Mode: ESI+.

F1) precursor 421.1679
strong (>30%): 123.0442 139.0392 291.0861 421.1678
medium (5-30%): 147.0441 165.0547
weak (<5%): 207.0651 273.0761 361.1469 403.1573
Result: C16H30NaO11+; most likely C16H30O11 as [M+Na]+. No structure assigned. Class: Organooxygen compounds. Another ion of the same compound would help confirm this. (p = 0.82). Retention 112 s.

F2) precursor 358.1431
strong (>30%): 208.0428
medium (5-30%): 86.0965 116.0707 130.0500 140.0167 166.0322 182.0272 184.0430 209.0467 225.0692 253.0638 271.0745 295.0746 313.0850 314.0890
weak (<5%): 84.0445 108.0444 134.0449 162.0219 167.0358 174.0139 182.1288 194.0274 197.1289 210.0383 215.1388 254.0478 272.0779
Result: Neutral losses: C2H7N to 313.0850. Fragments with one fitting formula: 130.0500 C5H8NO3+, 116.0707 C5H10NO2+, 86.0965 C5H12N+. Formula candidates: C15H24N3O5S+ 0.49. Retention 113 s.

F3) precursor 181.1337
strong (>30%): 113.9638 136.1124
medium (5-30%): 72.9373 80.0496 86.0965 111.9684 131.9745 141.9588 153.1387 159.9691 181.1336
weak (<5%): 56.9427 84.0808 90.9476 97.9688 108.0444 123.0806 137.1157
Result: Neutral losses: CO to 153.1387, CH3NO to 136.1124. C10H17N2O+; most likely C10H16N2O as [M+H]+. No structure assigned. Much of the strong signal is not assigned to this ion. Retention 116 s.

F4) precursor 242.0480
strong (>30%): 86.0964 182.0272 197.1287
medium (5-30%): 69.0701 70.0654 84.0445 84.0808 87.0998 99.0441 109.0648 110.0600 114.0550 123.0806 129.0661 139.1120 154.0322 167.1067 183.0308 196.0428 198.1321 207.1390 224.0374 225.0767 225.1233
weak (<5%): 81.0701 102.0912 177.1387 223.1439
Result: Neutral losses: H2O to 224.0374, C2H4O2 to 182.0272. C10H12NO4S+; most likely C10H11NO4S as [M+H]+. No structure assigned. (p = 0.75). Retention 119 s.

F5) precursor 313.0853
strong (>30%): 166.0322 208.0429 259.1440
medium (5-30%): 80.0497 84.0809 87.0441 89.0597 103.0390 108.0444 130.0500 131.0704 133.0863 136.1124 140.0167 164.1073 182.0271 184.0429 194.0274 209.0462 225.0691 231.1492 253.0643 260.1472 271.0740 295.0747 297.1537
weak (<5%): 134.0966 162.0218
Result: Neutral losses: C2H2O to 271.0740. Tentatively Acetaminophen mercapturate, CC(=O)Nc1ccc(O)c(SCC(NC(C)=O)C(=O)O)c1 (C13H16N2O5S, [M+H]+). Class: Carboxylic acids and derivatives. (p = 0.63). Retention 121 s.
Ranked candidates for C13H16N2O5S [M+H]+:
  Acetaminophen mercapturate, CC(=O)Nc1ccc(O)c(SCC(NC(C)=O)C(=O)O)c1 (63%)
  CC(=O)Nc1ccc(O)cc1SCC(NC(C)=O)C(=O)O (5%)
  not listed (32%)

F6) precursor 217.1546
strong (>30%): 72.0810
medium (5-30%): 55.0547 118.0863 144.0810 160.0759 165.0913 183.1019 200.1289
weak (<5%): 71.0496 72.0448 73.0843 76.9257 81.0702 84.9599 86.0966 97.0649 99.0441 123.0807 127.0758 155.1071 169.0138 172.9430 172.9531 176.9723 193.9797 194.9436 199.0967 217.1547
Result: C10H21N2O3+; most likely C10H20N2O3 as [M+H]+. No structure assigned. Class: Carboxylic acids and derivatives. (p = 0.81). Retention 122 s.

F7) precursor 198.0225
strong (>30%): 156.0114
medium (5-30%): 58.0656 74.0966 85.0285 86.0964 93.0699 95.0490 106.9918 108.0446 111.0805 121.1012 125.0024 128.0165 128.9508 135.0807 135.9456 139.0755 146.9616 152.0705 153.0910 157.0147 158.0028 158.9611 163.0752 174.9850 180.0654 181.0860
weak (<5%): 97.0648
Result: Neutral losses: C2H2O to 156.0114. Fragments with one fitting formula: 108.0446 C6H6NO+, 95.0490 C6H7O+, 85.0285 C4H5O2+. Formula candidates: C8H8NO3S+ 0.12. Retention 122 s.

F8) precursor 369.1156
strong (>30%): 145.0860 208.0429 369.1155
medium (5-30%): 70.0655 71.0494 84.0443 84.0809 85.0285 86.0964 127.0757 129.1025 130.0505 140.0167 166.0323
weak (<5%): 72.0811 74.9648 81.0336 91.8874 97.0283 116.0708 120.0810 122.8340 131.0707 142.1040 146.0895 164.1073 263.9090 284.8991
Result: Fragments with one fitting formula: 145.0860 C7H13O3+, 86.0964 C5H12N+, 84.0809 C5H10N+. Often a marker: 86.0964 (leucine or isoleucine immonium), 84.0809 (lysine or pipecolate immonium); isomers are possible. Retention 124 s.

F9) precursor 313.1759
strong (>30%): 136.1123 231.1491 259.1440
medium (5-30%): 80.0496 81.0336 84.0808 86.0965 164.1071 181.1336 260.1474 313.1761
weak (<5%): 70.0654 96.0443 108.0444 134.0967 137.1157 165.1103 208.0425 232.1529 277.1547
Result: Neutral losses: 3 H2O to 259.1440. Best ion formula, uncertain: C15H25N2O5+. Another ion of the same compound would help confirm this. (p = 0.54). Retention 125 s.

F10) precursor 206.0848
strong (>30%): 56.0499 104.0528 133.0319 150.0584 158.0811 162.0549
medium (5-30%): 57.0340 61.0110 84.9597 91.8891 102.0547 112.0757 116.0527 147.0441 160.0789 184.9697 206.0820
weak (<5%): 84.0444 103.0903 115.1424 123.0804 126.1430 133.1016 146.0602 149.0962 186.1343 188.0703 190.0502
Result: Neutral losses: CH4S to 158.0811. Likely N-propanoyl-methionine, CCC(=O)NC(CCSC)C(=O)O (C8H15NO3S, [M+H]+). Class: Carboxylic acids and derivatives. (p = 0.74). Retention 127 s.
Ranked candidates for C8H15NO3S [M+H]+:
  N-propanoyl-methionine, CCC(=O)NC(CCSC)C(=O)O (74%)
  not listed (26%)

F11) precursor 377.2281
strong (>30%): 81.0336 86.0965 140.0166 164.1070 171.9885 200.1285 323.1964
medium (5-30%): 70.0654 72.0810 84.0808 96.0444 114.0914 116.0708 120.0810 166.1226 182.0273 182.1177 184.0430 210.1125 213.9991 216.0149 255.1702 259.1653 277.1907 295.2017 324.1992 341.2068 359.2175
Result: Neutral losses: 2 H2O to 341.2068, 3 H2O to 323.1964. C17H33N2O7+; most likely C17H32N2O7 as [M+H]+. No structure assigned. (p = 0.85). Retention 135 s.

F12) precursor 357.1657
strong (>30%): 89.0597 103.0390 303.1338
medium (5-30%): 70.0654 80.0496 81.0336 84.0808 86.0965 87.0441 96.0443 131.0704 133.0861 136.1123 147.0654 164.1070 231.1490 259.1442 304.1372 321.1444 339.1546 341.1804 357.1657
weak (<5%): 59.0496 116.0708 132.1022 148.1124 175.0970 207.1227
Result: Neutral losses: H2O to 339.1546, 3 H2O to 303.1338. Best ion formula, uncertain: C16H25N2O7+. (p = 0.53). Retention 135 s.

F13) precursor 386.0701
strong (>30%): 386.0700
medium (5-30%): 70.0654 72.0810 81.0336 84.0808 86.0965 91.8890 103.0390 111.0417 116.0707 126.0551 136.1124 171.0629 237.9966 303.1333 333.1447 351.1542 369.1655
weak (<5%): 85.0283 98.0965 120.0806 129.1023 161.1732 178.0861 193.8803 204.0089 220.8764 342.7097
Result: Fragments with one fitting formula: 86.0965 C5H12N+, 84.0808 C5H10N+, 70.0654 C4H8N+. Often a marker: 86.0965 (leucine or isoleucine immonium), 84.0808 (lysine or pipecolate immonium), 70.0654 (proline immonium); isomers are possible. Retention 135 s.

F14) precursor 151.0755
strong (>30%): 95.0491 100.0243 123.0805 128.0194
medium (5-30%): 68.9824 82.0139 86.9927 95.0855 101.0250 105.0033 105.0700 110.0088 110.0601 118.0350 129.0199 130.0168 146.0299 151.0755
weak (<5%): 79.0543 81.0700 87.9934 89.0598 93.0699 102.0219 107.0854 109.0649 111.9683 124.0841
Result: Neutral losses: CO to 123.0805. Composition C9H11O2+; not identified further. Much of the strong signal is not assigned to this ion. Retention 136 s.

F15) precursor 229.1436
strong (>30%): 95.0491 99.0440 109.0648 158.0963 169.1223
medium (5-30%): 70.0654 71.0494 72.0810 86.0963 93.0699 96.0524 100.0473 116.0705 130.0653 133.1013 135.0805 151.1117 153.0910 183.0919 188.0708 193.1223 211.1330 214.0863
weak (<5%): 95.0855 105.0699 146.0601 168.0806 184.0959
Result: Neutral losses: C2H4O2 to 169.1223. Fragments with one fitting formula: 158.0963 C11H12N+, 99.0440 C5H7O2+, 95.0491 C6H7O+. Retention 137 s.

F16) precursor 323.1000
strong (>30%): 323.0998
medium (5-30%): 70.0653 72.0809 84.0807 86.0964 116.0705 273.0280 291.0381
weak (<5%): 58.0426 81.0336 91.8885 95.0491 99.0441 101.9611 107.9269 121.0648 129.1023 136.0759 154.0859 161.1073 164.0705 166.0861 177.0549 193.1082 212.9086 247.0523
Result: C16H16N2NaO4+; most likely C16H16N2O4 as [M+Na]+. No structure assigned. Class: Benzene and substituted derivatives. Another ion of the same compound would help confirm this. (p = 0.91). Retention 137 s.

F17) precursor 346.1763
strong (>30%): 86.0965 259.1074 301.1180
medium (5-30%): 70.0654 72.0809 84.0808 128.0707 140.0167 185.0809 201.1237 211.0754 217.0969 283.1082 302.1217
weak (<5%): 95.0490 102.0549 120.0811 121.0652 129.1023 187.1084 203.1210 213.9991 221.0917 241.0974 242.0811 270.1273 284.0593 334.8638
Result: Neutral losses: C2H7N to 301.1180. Best ion formula, uncertain: C18H24N3O4+. Another ion of the same compound would help confirm this. (p = 0.78). Retention 138 s.

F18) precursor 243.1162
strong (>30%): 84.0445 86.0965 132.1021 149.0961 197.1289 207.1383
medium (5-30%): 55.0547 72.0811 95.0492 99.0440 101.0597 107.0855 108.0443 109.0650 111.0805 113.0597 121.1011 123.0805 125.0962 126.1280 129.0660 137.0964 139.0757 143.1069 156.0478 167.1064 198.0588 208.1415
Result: Neutral losses: C2H7N to 198.0588. Best ion formula, uncertain: C11H19N2O2S+. (p = 0.66). Retention 142 s.

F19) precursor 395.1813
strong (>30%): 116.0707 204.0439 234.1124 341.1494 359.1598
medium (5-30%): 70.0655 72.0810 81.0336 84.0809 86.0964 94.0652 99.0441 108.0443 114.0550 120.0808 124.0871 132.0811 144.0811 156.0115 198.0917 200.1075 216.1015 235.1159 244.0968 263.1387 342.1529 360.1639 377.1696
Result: Neutral losses: 2 H2O to 359.1598, 3 H2O to 341.1494, C5H8O4 to 263.1387. C19H27N2O7+; most likely C19H26N2O7 as [M+H]+. No structure assigned. Class: Carboxylic acids and derivatives. (p = 0.88). Retention 143 s.

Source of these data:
Source: Homo sapiens
Instrument: Q Exactive
Study design: Stool metabolomics of people with schizophrenia in an aging study, measured by untargeted LC-MS in positive mode across two plates.
Preparation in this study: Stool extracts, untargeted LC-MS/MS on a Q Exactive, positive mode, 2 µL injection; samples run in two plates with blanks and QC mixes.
Material: stool
Method: positive mode, Q Exactive
Clinical group: schizophrenia
Dataset: Schizophrenia and aging study
Tags: Metabolomics, Stool, LC/MS
Accession: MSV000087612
